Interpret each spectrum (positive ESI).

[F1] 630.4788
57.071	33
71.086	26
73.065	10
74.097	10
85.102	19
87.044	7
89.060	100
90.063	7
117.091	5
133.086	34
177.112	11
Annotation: [M+NH4]+ of C31H64O11; a weak lead is CCCCCCCCCCCOCCOCCOCCOCCOCCOCCOCCOCCOCCOCCO or something close to it. Likely class: Organooxygen compounds. RT 554 s.
Structure candidates for C31H64O11 [M+NH4]+, most likely first: 60% CCCCCCCCCCCOCCOCCOCCOCCOCCOCCOCCOCCOCCOCCO; 40% none of these
Fragment ions: m/z 57.071 C4H9+; m/z 71.086 C5H11+; m/z 73.065 C4H9O+; m/z 85.102 C6H13+; m/z 87.044 C4H7O2+; m/z 89.060 C4H9O2+; m/z 117.091 C6H13O2+; m/z 133.086 C6H13O3+; m/z 177.112 C8H17O4+

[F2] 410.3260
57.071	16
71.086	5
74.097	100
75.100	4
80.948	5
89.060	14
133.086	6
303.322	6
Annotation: Tentative composition C24H44NO4+. RT 551 s.
Fragment ions: m/z 57.071 C4H9+; m/z 71.086 C5H11+; m/z 74.097 C4H12N+

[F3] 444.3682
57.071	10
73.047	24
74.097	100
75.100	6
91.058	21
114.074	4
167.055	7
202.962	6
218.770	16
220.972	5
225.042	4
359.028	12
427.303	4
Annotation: Fragments with one fitting formula: 74.097 C4H12N+, 57.071 C4H9+. Tentative formulas, best first: C25H50NO5+ 0.44. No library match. RT 557 s.

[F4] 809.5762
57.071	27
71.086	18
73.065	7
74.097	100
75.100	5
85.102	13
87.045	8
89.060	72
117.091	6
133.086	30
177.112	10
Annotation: Fragments with one fitting formula: 133.086 C6H13O3+, 117.091 C6H13O2+, 89.060 C4H9O2+, 87.045 C4H7O2+, 85.102 C6H13+, 74.097 C4H12N+, 73.065 C4H9O+, 71.086 C5H11+. Commonly read as 133.086 (polyethylene glycol unit), 89.060 (polyethylene glycol unit), though other structures fit. No confident formula. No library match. RT 552 s.

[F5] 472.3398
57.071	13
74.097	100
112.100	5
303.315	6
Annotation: Tentative composition C27H47NNaO4+. This ion alone may not settle the call. RT 555 s.
Fragment ions: m/z 57.071 C4H9+; m/z 74.097 C4H12N+

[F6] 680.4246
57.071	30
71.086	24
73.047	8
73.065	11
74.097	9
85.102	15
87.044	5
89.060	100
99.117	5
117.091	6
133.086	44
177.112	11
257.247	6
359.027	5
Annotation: [M+NH4]+ of C30H62O13S; a weak lead is CCCCCCCCCCCCOCCOCCOCCOCCOCCOCCOCCOCCOCCOS(=O)(=O)O or something close to it. Likely class: Organic sulfuric acids and derivatives. RT 552 s.
Structure candidates for C30H62O13S [M+NH4]+, most likely first: 55% CCCCCCCCCCCCOCCOCCOCCOCCOCCOCCOCCOCCOCCOS(=O)(=O)O; 45% none of these
Fragment ions: m/z 57.071 C4H9+; m/z 71.086 C5H11+; m/z 73.065 C4H9O+; m/z 85.102 C6H13+; m/z 87.044 C4H7O2+; m/z 89.060 C4H9O2+; m/z 99.117 C7H15+; m/z 117.091 C6H13O2+; m/z 133.086 C6H13O3+; m/z 177.112 C8H17O4+; m/z 257.247 C16H33O2+

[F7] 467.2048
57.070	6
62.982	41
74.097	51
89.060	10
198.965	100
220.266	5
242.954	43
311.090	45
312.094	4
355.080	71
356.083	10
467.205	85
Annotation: Fragments with one fitting formula: 89.060 C4H9O2+, 74.097 C4H12N+, 57.070 C4H9+. No confident formula. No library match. RT 554 s.

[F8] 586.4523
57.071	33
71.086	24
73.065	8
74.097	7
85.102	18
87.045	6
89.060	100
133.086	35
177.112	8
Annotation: [M+NH4]+ of C29H60O10; a weak lead is CCCCCCCCCCCOCCOCCOCCOCCOCCOCCOCCOCCOCCO or something close to it. Likely class: Organooxygen compounds. RT 555 s.
Structure candidates for C29H60O10 [M+NH4]+, most likely first: 52% CCCCCCCCCCCOCCOCCOCCOCCOCCOCCOCCOCCOCCO; 48% none of these
Fragment ions: m/z 57.071 C4H9+; m/z 71.086 C5H11+; m/z 73.065 C4H9O+; m/z 85.102 C6H13+; m/z 87.045 C4H7O2+; m/z 89.060 C4H9O2+; m/z 133.086 C6H13O3+; m/z 177.112 C8H17O4+

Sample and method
Source given for the study: environmental samples
Acquired on: Q Exactive HF
Preparation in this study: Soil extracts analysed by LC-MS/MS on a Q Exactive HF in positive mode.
Method: positive mode LC-MS/MS, Q Exactive HF
Material: forest soil
Setting: forest
Data set: Tuebingen Forest Soil Meta-Metabolome
Keywords: Soil, Meta-Metabolome
MassIVE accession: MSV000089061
